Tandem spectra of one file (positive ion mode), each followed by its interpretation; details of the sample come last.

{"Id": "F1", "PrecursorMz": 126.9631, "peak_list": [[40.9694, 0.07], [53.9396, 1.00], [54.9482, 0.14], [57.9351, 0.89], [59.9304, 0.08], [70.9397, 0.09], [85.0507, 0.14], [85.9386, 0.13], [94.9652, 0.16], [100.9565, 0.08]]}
Likely inorganic or metal-containing ion. Confidence 0.80.

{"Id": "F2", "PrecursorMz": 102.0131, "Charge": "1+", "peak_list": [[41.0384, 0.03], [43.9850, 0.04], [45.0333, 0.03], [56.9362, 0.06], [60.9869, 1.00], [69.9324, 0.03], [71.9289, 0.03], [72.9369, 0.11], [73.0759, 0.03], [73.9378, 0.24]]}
Likely inorganic or metal-containing ion. Confidence 0.80.

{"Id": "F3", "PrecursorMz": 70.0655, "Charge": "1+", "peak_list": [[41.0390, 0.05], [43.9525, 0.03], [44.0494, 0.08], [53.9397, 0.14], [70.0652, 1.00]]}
Tentative composition C4H8N+.

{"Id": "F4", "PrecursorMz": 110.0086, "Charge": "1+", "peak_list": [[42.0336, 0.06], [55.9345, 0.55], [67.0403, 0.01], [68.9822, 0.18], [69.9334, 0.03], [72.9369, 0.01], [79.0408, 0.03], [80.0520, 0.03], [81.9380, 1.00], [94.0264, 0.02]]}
Likely inorganic or metal-containing ion. Confidence 0.80.

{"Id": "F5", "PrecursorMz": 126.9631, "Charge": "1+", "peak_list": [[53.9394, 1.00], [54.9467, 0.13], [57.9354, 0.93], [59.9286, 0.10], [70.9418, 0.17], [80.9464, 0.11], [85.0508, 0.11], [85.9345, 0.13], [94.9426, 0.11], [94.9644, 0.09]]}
Likely inorganic or metal-containing ion. Confidence 0.80.

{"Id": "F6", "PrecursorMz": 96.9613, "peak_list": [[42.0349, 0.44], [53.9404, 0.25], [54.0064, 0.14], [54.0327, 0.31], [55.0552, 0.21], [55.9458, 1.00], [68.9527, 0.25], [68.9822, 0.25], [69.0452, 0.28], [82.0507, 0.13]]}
No formula scored well. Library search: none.

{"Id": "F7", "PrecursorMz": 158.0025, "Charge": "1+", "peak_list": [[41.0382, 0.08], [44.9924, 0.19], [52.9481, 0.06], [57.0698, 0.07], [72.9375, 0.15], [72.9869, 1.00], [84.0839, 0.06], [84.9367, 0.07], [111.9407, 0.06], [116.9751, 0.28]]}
Likely inorganic or metal-containing ion. Confidence 0.80.

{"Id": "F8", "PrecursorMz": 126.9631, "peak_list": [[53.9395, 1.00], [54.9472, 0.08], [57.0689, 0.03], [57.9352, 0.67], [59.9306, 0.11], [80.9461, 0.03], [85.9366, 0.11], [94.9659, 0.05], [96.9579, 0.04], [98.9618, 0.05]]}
Likely inorganic or metal-containing ion. Confidence 0.80.

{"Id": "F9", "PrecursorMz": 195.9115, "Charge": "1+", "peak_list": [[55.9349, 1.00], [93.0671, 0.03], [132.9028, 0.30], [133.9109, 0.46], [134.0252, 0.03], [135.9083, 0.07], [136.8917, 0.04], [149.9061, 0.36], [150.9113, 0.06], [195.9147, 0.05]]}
Likely inorganic or metal-containing ion. Confidence 0.80.

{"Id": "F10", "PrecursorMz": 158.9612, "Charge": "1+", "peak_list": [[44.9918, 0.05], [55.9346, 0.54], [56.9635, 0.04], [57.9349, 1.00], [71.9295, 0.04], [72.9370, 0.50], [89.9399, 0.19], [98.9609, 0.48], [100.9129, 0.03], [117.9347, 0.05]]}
Likely inorganic or metal-containing ion. Confidence 0.80.

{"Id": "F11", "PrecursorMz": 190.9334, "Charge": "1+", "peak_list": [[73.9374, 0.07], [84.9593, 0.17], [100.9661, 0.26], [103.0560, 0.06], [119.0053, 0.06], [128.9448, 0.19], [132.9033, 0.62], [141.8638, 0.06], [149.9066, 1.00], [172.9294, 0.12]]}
Likely inorganic or metal-containing ion. Confidence 0.80.

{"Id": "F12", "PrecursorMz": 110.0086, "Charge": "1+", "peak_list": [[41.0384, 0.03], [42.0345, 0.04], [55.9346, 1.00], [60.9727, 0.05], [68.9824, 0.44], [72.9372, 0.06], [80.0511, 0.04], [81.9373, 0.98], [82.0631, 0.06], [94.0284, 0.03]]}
Likely inorganic or metal-containing ion. Confidence 0.80.

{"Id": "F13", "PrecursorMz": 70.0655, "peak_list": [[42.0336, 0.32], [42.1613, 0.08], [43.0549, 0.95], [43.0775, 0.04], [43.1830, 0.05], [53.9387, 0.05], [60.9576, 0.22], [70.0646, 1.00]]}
Tentative composition C4H8N+. Confidence 0.53.
Annotated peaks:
42.0336 C2H4N+ (loss of C2H4)
43.0549 C3H7+ (loss of HCN)
70.0646 C4H8N+ (precursor)

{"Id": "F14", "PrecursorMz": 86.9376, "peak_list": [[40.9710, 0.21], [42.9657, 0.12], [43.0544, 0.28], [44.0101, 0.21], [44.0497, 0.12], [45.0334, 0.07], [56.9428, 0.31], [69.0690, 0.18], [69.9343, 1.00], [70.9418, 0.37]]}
No formula scored well. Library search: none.

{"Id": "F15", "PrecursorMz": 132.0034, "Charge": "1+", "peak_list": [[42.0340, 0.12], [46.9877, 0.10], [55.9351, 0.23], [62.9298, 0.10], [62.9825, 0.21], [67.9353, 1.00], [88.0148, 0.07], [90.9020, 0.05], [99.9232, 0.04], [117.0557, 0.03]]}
Likely inorganic or metal-containing ion. Confidence 0.80.

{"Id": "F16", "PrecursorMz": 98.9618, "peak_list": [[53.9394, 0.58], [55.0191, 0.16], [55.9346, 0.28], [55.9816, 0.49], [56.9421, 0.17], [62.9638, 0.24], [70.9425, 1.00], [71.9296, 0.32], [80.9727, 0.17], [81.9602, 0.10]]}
Likely inorganic or metal-containing ion. Confidence 0.80.

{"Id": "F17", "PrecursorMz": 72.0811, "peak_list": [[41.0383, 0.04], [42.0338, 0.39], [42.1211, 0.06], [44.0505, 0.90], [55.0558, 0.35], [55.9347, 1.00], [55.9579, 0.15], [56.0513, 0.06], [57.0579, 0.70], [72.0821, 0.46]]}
Tentative composition C4H10N+. Confidence 0.64.
Annotated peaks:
42.0338 C2H4N+ (loss of C2H6)
44.0505 C2H6N+ (loss of C2H4)

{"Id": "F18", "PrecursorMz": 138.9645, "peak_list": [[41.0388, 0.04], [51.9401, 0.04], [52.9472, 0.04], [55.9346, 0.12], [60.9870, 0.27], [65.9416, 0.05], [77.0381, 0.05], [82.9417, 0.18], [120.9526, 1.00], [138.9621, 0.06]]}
Likely inorganic or metal-containing ion. Confidence 0.80.

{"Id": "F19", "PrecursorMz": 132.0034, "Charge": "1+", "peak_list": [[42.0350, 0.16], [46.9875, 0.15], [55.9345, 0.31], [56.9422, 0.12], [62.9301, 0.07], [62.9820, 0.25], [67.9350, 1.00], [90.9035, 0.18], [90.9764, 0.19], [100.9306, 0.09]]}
Likely inorganic or metal-containing ion. Confidence 0.80.

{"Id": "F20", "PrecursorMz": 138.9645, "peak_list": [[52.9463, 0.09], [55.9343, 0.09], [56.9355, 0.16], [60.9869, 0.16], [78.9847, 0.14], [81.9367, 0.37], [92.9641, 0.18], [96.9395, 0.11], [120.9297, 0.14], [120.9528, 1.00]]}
Likely inorganic or metal-containing ion. Confidence 0.80.

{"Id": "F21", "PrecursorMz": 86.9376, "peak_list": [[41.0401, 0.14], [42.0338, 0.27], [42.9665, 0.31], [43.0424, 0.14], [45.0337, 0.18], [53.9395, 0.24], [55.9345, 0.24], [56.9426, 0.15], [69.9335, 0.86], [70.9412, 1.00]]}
No formula scored well. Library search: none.

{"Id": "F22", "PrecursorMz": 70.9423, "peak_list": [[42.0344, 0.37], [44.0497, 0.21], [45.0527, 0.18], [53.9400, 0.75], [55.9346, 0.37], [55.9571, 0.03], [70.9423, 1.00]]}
Likely inorganic or metal-containing ion. This scan alone may not settle the call. Confidence 0.77.

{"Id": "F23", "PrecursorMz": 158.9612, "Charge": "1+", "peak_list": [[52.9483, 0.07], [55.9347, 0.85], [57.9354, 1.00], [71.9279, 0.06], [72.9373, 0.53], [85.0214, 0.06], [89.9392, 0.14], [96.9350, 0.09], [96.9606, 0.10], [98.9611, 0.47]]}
Likely inorganic or metal-containing ion. Confidence 0.80.

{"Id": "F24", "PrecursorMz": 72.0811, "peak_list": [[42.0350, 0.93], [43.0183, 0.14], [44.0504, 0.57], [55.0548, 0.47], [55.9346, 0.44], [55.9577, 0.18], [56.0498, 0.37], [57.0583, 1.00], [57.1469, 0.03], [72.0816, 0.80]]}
Tentative composition C4H10N+. Confidence 0.64.
Annotated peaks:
44.0504 C2H6N+ (loss of C2H4)
55.0548 C4H7+ (loss of NH3)
56.0498 C3H6N+ (loss of CH4)
72.0816 C4H10N+ (precursor)

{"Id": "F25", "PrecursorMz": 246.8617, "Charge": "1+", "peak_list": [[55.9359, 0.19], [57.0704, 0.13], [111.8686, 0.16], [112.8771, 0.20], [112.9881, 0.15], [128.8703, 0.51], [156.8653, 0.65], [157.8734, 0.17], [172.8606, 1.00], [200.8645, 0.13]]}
Likely inorganic or metal-containing ion. Confidence 0.80.

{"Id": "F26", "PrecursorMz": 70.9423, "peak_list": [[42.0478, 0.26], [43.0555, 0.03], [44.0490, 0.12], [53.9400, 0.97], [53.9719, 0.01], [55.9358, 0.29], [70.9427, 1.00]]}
Likely inorganic or metal-containing ion. Confidence 0.80.

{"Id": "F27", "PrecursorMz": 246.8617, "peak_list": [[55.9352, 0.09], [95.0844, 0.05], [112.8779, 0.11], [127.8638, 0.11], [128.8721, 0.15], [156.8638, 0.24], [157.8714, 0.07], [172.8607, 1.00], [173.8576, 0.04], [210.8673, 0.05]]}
Likely inorganic or metal-containing ion. Confidence 0.80.

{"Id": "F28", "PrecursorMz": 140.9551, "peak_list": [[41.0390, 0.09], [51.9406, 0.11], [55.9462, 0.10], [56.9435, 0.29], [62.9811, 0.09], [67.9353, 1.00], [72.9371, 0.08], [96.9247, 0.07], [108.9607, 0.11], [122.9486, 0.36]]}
Likely inorganic or metal-containing ion. Confidence 0.80.

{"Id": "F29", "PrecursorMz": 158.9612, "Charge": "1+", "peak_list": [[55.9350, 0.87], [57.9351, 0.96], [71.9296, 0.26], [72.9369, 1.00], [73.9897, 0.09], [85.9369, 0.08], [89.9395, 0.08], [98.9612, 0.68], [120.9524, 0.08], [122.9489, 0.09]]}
Likely inorganic or metal-containing ion. Confidence 0.80.

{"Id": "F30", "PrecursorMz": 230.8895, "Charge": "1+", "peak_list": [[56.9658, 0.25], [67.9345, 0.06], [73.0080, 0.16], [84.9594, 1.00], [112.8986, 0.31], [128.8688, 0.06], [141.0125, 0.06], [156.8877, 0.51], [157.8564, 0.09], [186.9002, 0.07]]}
Likely inorganic or metal-containing ion. Confidence 0.80.

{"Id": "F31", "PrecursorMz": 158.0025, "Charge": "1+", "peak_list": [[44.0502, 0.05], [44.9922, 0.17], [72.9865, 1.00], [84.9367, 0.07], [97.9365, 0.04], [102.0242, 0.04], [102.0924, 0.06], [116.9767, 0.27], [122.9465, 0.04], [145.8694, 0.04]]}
Likely inorganic or metal-containing ion. Confidence 0.80.

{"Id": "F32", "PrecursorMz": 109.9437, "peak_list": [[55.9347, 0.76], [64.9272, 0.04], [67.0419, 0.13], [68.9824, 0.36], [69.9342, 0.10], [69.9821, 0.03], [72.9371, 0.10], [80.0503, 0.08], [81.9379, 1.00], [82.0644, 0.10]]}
Likely inorganic or metal-containing ion. Confidence 0.80.

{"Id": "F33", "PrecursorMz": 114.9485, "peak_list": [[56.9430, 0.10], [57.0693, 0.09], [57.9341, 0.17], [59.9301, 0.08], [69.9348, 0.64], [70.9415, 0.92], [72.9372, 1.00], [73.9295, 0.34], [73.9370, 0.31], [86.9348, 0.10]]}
Likely inorganic or metal-containing ion. Confidence 0.80.

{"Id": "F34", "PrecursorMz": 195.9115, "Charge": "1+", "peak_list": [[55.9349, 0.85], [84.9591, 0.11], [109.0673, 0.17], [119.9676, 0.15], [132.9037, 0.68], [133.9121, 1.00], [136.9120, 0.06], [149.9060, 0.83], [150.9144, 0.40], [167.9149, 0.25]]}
Likely inorganic or metal-containing ion. Confidence 0.80.

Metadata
Organism or sample type: Homo sapiens
Mass spectrometer: 6545 Q-TOF LC/MS
Dataset: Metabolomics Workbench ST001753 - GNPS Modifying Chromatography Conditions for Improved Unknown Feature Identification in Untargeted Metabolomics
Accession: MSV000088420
